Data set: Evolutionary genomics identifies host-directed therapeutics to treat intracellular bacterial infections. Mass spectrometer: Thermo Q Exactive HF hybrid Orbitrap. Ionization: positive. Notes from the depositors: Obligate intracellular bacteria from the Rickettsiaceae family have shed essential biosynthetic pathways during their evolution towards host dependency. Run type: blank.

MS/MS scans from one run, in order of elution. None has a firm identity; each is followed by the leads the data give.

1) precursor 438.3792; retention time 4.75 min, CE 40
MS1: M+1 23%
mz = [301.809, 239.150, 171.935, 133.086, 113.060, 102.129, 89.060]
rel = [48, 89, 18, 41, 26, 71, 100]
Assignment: Ion formula probably C23H52NO6+.
Peak assignments: m/z 113.060 C6H9O2+; m/z 239.150 C10H23O6+

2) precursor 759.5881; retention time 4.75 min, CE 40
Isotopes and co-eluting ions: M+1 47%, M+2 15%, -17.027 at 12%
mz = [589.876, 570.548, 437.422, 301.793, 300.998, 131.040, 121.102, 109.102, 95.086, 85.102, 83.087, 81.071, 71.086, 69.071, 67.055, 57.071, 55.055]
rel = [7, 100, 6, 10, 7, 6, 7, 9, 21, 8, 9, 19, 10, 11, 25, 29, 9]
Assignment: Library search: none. Ranked ion formulas (unconfirmed): C45H79N2O7+ (score 0.15, explains 32%). Low-mass fragments fit 121.102 C9H13+, 109.102 C8H13+, 95.086 C7H11+.

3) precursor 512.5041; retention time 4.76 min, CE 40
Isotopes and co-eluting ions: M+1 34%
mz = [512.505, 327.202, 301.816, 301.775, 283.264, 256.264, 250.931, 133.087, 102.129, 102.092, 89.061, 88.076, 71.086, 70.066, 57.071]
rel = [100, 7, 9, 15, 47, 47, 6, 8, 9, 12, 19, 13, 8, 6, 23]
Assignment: Ion formula C32H66NO3+; adduct and structure open.

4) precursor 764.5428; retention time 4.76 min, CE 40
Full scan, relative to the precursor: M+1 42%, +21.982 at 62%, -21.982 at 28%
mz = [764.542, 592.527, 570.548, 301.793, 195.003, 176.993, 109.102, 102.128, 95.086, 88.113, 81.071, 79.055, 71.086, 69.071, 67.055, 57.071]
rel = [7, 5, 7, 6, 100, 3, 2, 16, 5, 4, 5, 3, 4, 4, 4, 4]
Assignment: Ion formula probably C40H79NO10P+. A better scan would help confirm this. Some main peaks are unassigned, so the spectrum may be mixed.

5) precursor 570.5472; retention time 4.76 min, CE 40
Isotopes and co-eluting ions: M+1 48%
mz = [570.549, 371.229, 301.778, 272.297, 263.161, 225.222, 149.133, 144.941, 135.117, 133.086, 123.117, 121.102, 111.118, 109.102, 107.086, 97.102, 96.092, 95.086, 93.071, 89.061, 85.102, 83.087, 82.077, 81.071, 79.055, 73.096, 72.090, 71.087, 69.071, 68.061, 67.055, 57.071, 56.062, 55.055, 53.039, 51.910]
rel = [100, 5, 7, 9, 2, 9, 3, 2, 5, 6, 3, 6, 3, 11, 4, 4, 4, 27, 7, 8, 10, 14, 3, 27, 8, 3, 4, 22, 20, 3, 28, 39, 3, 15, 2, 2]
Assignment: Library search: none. Formula: undetermined. Low-mass fragments fit 149.133 C11H17+, 121.102 C9H13+, 111.118 C8H15+, 109.102 C8H13+, 107.086 C8H11+, 97.102 C7H13+, 95.086 C7H11+, 93.071 C7H9+, 89.061 C4H9O2+, 85.102 C6H13+, 81.071 C6H9+, 79.055 C6H7+, 67.055 C5H7+, 53.039 C4H5+. Often a marker: 89.061 (polyethylene glycol unit); isomers are possible.

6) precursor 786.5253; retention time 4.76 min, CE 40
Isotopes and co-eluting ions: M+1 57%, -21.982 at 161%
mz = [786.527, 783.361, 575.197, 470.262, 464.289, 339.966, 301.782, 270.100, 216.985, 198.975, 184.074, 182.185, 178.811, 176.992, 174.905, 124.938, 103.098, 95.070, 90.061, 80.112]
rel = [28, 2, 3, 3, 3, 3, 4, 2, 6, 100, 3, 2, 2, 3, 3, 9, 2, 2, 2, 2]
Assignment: Ion formula C42H77NO10P+; adduct and structure open. A better scan would help confirm this.

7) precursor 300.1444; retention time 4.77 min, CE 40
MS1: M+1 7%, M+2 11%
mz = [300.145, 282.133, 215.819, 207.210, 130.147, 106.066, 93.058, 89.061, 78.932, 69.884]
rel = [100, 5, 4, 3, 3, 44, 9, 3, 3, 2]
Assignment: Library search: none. Ranked ion formulas (unconfirmed): C14H22NO6+ (score 0.91, explains 51%). Top candidate: [M+H]+ of C14H21NO6. Assuming C14H22NO6+: peaks explained: 106.066 C7H8N+, 89.061 C4H9O2+.

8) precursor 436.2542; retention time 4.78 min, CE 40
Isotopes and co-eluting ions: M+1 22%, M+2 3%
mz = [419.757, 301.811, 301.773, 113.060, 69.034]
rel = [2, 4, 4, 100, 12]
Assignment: [M+NH4]+ of C20H34O9; best candidate, uncertain: C=C(C)C(=O)OCCOCCOCCOCCOCCOCCOC(=O)C(=C)C.
Structure candidates for C20H34O9 [M+NH4]+, most likely first: C=C(C)C(=O)OCCOCCOCCOCCOCCOCCOC(=O)C(=C)C: 0.68; none of these: 0.32
Peak assignments: m/z 69.034 C4H5O+; m/z 113.060 C6H9O2+

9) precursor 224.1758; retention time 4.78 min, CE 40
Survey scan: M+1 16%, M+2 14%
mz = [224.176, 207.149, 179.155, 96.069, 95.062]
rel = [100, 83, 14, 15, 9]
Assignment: Ion formula C12H22N3O+; adduct and structure open.

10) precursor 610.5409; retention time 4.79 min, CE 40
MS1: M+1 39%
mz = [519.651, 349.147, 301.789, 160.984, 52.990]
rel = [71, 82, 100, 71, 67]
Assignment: Reads as inorganic or metal-containing ion.

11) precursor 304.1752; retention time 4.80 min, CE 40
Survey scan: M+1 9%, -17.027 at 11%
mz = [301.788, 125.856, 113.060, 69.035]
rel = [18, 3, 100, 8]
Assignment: [M+NH4]+ of C14H22O6, probably C=C(C)C(=O)OCCOCCOCCOC(=O)C(=C)C.
Structure candidates for C14H22O6 [M+NH4]+, most likely first: C=C(C)C(=O)OCCOCCOCCOC(=O)C(=C)C: 0.70; none of these: 0.30
Peak assignments: m/z 69.035 C4H5O+ (piece *C(=O)C(=C)C); m/z 113.060 C6H9O2+ (piece *CCOC(=O)C(=C)C)

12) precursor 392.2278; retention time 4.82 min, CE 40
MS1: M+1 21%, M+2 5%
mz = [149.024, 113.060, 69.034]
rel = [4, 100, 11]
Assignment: [M+NH4]+ of C18H30O8; best candidate, uncertain: C=C(C)C(=O)OCCOCCOCCOCCOCCOC(=O)C(=C)C.
Structure candidates for C18H30O8 [M+NH4]+, most likely first: C=C(C)C(=O)OCCOCCOCCOCCOCCOC(=O)C(=C)C: 0.68; none of these: 0.32
Peak assignments: m/z 69.034 C4H5O+; m/z 113.060 C6H9O2+; m/z 149.024 C8H5O3+

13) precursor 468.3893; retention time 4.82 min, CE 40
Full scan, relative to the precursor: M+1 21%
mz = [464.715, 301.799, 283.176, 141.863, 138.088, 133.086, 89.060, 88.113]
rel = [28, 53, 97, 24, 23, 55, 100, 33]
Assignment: Ion formula probably C24H54NO7+.

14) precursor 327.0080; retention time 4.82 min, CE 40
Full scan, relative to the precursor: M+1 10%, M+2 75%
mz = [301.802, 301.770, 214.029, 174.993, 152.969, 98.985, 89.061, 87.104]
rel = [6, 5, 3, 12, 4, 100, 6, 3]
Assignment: Ion formula C9H19Cl3O4P+; adduct and structure open.

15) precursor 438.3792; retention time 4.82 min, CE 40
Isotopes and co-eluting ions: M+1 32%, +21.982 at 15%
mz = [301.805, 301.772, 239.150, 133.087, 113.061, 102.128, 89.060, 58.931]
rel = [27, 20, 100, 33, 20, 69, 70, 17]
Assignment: Ion formula probably C23H52NO6+. Likely class: Organooxygen compounds.
Peak assignments: m/z 113.061 C6H9O2+; m/z 239.150 C10H23O6+
